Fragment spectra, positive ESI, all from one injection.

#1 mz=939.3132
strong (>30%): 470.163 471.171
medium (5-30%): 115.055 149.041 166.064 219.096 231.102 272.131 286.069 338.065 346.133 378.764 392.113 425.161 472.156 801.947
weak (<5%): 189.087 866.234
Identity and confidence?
Tentatively CCCc1cc(=O)oc2cc(C)cc(OCC(=O)NC(CSCc3ccccc3)C(=O)O)c12 or a related isomer (C25H27NO6S, [2M+H]+). Another ion of the same compound would help confirm this. Estimated probability 0.53. tR 5.4 min.
Peak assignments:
115.055 C9H7+
149.041 C9H9S+
166.064 C12H8N+
189.087 C7H13N2O4+
231.102 C14H15O3+
866.234 C46H44NO12S2+ (loss of C4H11N)

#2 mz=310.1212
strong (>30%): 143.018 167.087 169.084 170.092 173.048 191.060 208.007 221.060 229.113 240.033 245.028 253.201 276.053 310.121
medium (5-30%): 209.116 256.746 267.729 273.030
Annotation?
Best ion formula, uncertain: C20H17NNaO+. Another ion of the same compound would help confirm this. Much of the strong signal is not assigned to this ion. tR 5.7 min.

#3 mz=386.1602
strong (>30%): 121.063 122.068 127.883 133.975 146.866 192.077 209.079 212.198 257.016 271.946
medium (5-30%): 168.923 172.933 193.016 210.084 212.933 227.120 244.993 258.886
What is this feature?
Best ion formula, uncertain: C21H24NO6+. This scan alone may not settle the call. Much of the strong signal is not assigned to this ion. tR 5.2 min.

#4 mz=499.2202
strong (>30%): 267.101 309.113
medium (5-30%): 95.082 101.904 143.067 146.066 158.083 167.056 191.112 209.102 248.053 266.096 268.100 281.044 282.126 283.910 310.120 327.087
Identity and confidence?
C30H31N2O5+; most likely C30H30N2O5 as [M+H]+. No structure assigned. Class: Coumarins and derivatives. Estimated probability 0.84. tR 5.2 min.
Peak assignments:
158.083 C7H12NO3+
266.096 C20H12N+
268.100 C16H14NO3+
281.044 C16H9O5+
309.113 C19H17O4+
Possible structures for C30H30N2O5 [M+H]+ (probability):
Cc1c(CCC(=O)N2CC3CC(C2)c2cccc(=O)n2C3)c(=O)oc2cc3oc4c(c3cc12)CCCC4 (38%)
COc1ccc2[nH]cc(CCNC(=O)CCc3c(C)c4cc5c6c(oc5cc4oc3=O)CCCC6)c2c1 (5%)
something else (57%)

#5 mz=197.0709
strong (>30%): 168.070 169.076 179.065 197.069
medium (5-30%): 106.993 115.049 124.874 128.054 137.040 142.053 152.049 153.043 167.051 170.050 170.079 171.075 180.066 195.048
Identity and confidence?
C12H9N2O+; most likely C12H8N2O as [M+H]+. No structure assigned. tR 4.6 min.

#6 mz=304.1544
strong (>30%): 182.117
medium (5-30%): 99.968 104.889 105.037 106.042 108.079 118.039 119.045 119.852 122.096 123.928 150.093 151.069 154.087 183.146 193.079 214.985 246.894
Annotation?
Tentatively Cocaine, COC(=O)C1C(OC(=O)c2ccccc2)CC2CCC1N2C or a related isomer (C17H21NO4, [M+H]+). Class: Benzene and substituted derivatives. Estimated probability 0.68. tR 3.5 min.
Peak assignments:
122.096 C8H12N+
150.093 C9H12NO+
154.087 C8H12NO2+
182.117 C10H16NO2+
Possible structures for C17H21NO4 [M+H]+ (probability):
Cocaine, COC(=O)C1C(OC(=O)c2ccccc2)CC2CCC1N2C (32%)
CCOC(=O)C1C2CCC(CC1OC(=O)c1ccccc1)N2 (24%)
COC(=O)C1CC(OC(=O)c2ccccc2)C2CCC1N2C (4%)
something else (40%)

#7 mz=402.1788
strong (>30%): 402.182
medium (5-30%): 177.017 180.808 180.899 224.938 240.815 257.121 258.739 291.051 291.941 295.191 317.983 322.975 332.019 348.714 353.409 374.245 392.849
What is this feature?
The ion is C22H25N3NaO3+. Another ion of the same compound would help confirm this. Much of the strong signal is not assigned to this ion. tR 3.5 min.

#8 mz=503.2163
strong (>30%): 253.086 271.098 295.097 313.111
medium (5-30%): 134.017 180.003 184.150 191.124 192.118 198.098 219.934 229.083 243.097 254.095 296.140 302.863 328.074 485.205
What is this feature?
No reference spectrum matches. Formula candidates: C21H35N4O8S+ (92% of fragment height). Neutral losses: H2O to 485.205. tR 4.3 min.

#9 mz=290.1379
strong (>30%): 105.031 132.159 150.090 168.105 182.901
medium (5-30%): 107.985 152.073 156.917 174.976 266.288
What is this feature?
C16H20NO4+; most likely C16H19NO4 as [M+H]+. No structure assigned. Much of the strong signal is not assigned to this ion. tR 3.4 min.

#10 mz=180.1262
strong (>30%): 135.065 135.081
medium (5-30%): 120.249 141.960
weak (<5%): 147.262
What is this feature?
Best ion formula, uncertain: C6H19N3OP+. Much of the strong signal is not assigned to this ion. tR 3.4 min.

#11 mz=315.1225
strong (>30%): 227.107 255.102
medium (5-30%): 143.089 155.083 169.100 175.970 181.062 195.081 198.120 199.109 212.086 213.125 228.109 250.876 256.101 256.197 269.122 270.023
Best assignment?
[M+H]+ of C18H18O5, probably Cc1oc2c(C)c3oc(=O)c(CCC(=O)O)c(C)c3cc2c1C. Estimated probability 0.71. tR 5.3 min.
Peak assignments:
195.081 C14H11O+
227.107 C15H15O2+ (loss of C3H4O3)
255.102 C16H15O3+ (*Cc1c(C)c2cc3c(C)c(C)oc3c(C)c2oc1=O)
Possible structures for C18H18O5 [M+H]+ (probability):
Cc1oc2c(C)c3oc(=O)c(CCC(=O)O)c(C)c3cc2c1C (71%)
something else (29%)

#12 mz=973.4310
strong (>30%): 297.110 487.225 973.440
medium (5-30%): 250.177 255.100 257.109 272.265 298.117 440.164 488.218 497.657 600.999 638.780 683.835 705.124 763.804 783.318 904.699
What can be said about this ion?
Likely Cc1oc2c(C)c3oc(=O)c(CCC(=O)N4CC5CC(C4)c4cccc(=O)n4C5)c(C)c3cc2c1C or a close isomer (C29H30N2O5, [2M+H]+). Another ion of the same compound would help confirm this. Estimated probability 0.80. tR 4.9 min.
Peak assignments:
250.177 C10H24N3O4+
705.124 C39H21N4O10+
973.440 C58H61N4O10+ (precursor)

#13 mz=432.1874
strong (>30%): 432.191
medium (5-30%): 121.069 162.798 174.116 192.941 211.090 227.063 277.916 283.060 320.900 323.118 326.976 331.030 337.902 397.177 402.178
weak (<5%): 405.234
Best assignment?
Best ion formula, uncertain: C23H27N3NaO4+. Another ion of the same compound would help confirm this. tR 3.8 min.

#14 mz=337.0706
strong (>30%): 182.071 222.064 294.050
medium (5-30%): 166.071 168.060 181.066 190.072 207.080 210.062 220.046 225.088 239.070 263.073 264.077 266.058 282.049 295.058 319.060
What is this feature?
Best ion formula, uncertain: C19H13O6+. This scan alone may not settle the call. Much of the strong signal is not assigned to this ion. tR 4.5 min.

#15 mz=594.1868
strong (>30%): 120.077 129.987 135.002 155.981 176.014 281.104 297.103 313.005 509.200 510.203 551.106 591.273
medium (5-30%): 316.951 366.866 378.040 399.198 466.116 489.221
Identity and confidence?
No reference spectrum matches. Formula candidates: C27H36N3O8S2+ (83% of fragment height). tR 5.2 min.

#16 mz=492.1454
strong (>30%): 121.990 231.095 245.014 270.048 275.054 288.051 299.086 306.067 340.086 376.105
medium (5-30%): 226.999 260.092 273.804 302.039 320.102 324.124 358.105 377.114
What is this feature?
[M+Na]+ of C25H27NO6S; best candidate, uncertain: CCCc1cc(=O)oc2cc(C)cc(OCC(=O)NC(CSCc3ccccc3)C(=O)O)c12. Another ion of the same compound would help confirm this. Estimated probability 0.64. tR 5.4 min.
Peak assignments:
121.990 C2H4NO3S+
245.014 C9H9O6S+
376.105 C22H18NO3S+

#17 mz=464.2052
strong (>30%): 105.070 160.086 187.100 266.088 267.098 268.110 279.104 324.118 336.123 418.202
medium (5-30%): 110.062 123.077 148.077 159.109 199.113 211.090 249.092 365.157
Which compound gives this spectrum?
Tentatively CCc1cc2c(-c3ccccc3)cc(=O)oc2cc1OCC(=O)NCC1CCC(C(=O)O)CC1 or a related isomer (C27H29NO6, [M+H]+). Estimated probability 0.57. tR 5.3 min.
Peak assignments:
105.070 C8H9+
110.062 C6H8NO+
148.077 C9H10NO+
199.113 C14H15O+
249.092 C17H13O2+
279.104 C18H15O3+
336.123 C20H18NO4+
365.157 C26H21O2+ (loss of CH9NO4)
418.202 C26H28NO4+ (loss of CH2O2)
Possible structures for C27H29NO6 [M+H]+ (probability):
CCc1cc2c(-c3ccccc3)cc(=O)oc2cc1OCC(=O)NCC1CCC(C(=O)O)CC1 (43%)
Cc1c(Cc2ccccc2)c(=O)oc2cc(OCC(=O)NCC3CCC(C(=O)O)CC3)ccc12 (12%)
something else (45%)

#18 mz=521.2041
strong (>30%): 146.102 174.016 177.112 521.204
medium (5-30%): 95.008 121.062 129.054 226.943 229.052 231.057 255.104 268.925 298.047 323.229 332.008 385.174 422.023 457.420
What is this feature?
Best ion formula, uncertain: C30H30N2NaO5+. Another ion of the same compound would help confirm this. tR 5.2 min.

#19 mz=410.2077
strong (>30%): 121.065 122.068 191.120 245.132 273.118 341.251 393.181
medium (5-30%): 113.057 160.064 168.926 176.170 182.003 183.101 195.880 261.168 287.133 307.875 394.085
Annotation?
Tentatively COc1ccccc1CNC(=O)CCC(=O)N1CC2CC(C1)c1cccc(=O)n1C2 or a related isomer (C23H27N3O4, [M+H]+). Estimated probability 0.57. tR 3.8 min.
Peak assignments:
121.065 C8H9O+
191.120 C11H15N2O+
393.181 C23H25N2O4+ (loss of NH3)
Possible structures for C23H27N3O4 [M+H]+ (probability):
COc1ccccc1CNC(=O)CCC(=O)N1CC2CC(C1)c1cccc(=O)n1C2 (19%)
COc1ccc(CNC(=O)CCC(=O)N2CC3CC(C2)c2cccc(=O)n2C3)cc1 (8%)
something else (73%)

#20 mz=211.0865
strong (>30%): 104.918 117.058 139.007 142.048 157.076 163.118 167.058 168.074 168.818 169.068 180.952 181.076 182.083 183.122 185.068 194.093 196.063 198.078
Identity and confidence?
C13H11N2O+; most likely C13H10N2O as [M+H]+. No structure assigned. Much of the strong signal is not assigned to this ion. tR 4.4 min.

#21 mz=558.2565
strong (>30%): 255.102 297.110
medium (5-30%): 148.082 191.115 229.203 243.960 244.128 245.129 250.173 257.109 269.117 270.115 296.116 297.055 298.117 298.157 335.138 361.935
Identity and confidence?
Best ion formula, uncertain: C32H36N3O6+. Estimated probability 0.54. tR 4.8 min.
Peak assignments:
244.128 C10H18N3O4+
245.129 C14H17N2O2+
255.102 C16H15O3+
269.117 C17H17O3+
270.115 C16H16NO3+
298.117 C16H16N3O3+
335.138 C20H19N2O3+

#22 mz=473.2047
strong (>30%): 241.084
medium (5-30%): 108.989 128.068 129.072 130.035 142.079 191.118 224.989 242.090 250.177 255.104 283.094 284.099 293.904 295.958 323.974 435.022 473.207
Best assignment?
Tentatively Cc1oc2cc3oc(=O)c(CCC(=O)N4CC5CC(C4)c4cccc(=O)n4C5)c(C)c3cc2c1C or a related isomer (C28H28N2O5, [M+H]+). Class: Coumarins and derivatives. Estimated probability 0.57. tR 4.9 min.
Peak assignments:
191.118 C11H15N2O+
255.104 C16H15O3+
283.094 C17H15O4+
473.207 C28H29N2O5+ (precursor)
Possible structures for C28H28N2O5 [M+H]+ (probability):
Cc1oc2cc3oc(=O)c(CCC(=O)N4CC5CC(C4)c4cccc(=O)n4C5)c(C)c3cc2c1C (20%)
Cc1coc2c(C)c3oc(=O)c(CCC(=O)N4CC5CC(C4)c4cccc(=O)n4C5)c(C)c3cc12 (16%)
something else (64%)

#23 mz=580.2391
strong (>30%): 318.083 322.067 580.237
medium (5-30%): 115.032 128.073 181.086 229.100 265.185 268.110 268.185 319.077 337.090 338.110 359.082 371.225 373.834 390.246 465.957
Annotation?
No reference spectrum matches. Formula candidates: C28H38NO12+ (76% of fragment height); C32H40NO5P2+ (81% of fragment height). tR 4.8 min.

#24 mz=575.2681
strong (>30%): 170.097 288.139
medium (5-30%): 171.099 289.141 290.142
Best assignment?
[2M+H]+ of C20H17NO; best candidate, uncertain: Acetamide, N,N,2-triphenyl-, O=C(Cc1ccccc1)N(c1ccccc1)c1ccccc1. Another ion of the same compound would help confirm this. Estimated probability 0.53. tR 5.7 min.
Peak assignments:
170.097 C12H12N+
288.139 C20H18NO+

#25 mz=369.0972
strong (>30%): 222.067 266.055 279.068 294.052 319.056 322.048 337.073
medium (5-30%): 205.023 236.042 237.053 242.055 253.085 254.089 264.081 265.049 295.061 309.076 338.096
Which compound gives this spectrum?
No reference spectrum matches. Formula: undetermined. Neutral losses: CH4O to 337.073, C2H4O2 to 309.076. tR 5.1 min.

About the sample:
Mass spectrometer: maXis
Preparation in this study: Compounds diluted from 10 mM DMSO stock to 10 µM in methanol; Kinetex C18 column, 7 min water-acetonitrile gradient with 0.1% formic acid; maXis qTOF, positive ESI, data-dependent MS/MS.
Run type: standard
Material: natural product library compound MLS001075531
Method: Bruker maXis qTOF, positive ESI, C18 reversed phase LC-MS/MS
Data set: NIH Natural Products Library
